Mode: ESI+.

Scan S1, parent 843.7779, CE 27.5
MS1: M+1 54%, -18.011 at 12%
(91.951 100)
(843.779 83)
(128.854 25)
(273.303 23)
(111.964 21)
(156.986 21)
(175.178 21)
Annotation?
Tentative composition C53H104NaO5+. Another ion of the same compound would help confirm this. Some main peaks are unassigned, so the spectrum may be mixed. tR 1324 s.

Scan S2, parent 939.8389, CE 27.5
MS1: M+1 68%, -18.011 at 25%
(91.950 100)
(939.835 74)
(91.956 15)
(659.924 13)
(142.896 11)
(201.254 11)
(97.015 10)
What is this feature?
The ion is C59H112NaO6+. Another ion of the same compound would help confirm this. Some main peaks are unassigned, so the spectrum may be mixed. tR 1326 s.

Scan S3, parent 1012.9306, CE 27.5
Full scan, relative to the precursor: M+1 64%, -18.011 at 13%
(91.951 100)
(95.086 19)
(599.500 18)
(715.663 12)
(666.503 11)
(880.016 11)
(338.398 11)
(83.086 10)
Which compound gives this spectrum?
The ion is C65H122NO6+. This scan alone may not settle the call. Some main peaks are unassigned, so the spectrum may be mixed. tR 1326 s.

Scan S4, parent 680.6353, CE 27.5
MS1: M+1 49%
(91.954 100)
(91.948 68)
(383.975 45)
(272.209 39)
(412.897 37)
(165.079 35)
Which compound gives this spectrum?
Likely inorganic or metal-containing ion. tR 1326 s.

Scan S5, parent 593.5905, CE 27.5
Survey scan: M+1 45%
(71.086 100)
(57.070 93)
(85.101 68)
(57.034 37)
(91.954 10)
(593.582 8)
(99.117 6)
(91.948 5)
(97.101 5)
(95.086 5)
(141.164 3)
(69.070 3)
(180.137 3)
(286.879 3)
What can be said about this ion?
Ranked ion formulas (unconfirmed): C39H77O3+ (81% of fragment height). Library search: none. tR 1333 s.

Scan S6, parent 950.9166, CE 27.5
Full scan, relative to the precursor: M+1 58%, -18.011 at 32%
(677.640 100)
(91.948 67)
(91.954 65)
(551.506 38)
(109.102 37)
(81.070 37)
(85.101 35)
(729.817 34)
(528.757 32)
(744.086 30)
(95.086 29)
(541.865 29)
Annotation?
The ion is C60H120NO6+. This scan alone may not settle the call. tR 1341 s.

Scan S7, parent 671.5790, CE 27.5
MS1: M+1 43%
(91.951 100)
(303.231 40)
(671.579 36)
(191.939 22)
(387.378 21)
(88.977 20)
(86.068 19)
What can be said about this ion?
Tentative composition C45H76NaO2+. Another ion of the same compound would help confirm this. Some main peaks are unassigned, so the spectrum may be mixed. tR 1347 s.

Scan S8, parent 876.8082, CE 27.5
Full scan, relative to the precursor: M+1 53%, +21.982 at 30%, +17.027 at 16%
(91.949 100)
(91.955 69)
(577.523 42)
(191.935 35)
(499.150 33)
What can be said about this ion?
The ion is C55H106NO6+. This scan alone may not settle the call. Some main peaks are unassigned, so the spectrum may be mixed. tR 1347 s.

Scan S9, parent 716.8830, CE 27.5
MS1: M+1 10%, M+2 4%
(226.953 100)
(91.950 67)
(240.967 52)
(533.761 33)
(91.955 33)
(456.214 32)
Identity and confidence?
Reads as salt cluster ion (C11H12O20Na11+). tR 1431 s.

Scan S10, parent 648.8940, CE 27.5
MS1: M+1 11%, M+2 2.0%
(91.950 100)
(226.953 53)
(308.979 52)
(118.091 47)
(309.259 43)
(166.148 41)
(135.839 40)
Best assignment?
Likely inorganic or metal-containing ion. tR 1562 s.

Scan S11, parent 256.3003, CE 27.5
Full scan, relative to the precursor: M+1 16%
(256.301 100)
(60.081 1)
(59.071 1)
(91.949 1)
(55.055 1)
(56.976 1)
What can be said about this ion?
The ion is C17H38N+. tR 1581 s.

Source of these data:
Mass spectrometer: Thermo Q Exactive Orbitrap
Run type: pooled QC
Sample: material: Blood (plasma); chromatography: Reversed phase; Thermo Acclaim C30 (150 x 2.1mm,3um)
Project: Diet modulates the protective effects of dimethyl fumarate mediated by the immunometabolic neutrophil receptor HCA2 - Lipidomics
